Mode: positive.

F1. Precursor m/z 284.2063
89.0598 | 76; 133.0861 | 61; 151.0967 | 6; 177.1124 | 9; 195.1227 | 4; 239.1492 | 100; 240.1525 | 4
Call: Neutral losses: C2H7N to 239.1492. Fragments: 239.1492 C10H23O6+, 151.0967 C6H15O4+, 133.0861 C6H13O3+, 89.0598 C4H9O2+. [M+NH4]+ of C12H26O6; best candidate, uncertain: 3,6,9,12,15-Pentaoxaheptadecan-1-ol, CCOCCOCCOCCOCCOCCO. Likely class: Organooxygen compounds. (p = 0.55). RT = 60 s.
Possible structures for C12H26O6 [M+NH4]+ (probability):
- 3,6,9,12,15-Pentaoxaheptadecan-1-ol, CCOCCOCCOCCOCCOCCO 0.55
- something else 0.45

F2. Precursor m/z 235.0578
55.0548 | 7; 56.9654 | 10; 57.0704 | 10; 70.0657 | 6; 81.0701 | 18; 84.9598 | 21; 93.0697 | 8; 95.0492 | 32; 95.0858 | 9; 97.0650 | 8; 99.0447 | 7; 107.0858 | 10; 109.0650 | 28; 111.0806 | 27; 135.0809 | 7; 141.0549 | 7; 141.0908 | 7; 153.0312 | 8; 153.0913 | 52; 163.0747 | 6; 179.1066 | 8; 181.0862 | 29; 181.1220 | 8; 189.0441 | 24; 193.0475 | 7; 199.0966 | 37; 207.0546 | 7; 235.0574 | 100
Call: Neutral losses: C2H2O to 193.0475. By mass alone: 111.0806 C7H11O+, 109.0650 C7H9O+, 107.0858 C8H11+, 97.0650 C6H9O+, 95.0858 C7H11+, 93.0697 C7H9+, 81.0701 C6H9+, 57.0704 C4H9+. RT = 61 s

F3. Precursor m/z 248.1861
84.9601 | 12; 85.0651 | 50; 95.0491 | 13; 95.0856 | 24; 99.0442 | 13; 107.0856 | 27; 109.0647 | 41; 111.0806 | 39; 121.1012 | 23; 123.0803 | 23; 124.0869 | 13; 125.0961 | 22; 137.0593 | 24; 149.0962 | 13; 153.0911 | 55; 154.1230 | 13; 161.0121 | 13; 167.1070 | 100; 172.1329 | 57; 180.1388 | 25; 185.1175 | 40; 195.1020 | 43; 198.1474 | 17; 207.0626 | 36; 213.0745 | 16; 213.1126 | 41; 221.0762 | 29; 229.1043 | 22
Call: Ion formula probably C12H26NO4+. (p = 0.86). RT = 65 s

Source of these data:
Organism: Homo sapiens
Mass spectrometer: Q Exactive
Preparation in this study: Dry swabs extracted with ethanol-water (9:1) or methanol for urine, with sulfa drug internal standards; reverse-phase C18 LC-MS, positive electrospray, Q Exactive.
Extract: ethanol-water (9:1)
Material: oral cavity
Clinical group: healthy
Method: C18 positive ESI, Q Exactive
Project: Amerindians UrbanizationGradient
Keywords: feces, urine, skin, urban
MassIVE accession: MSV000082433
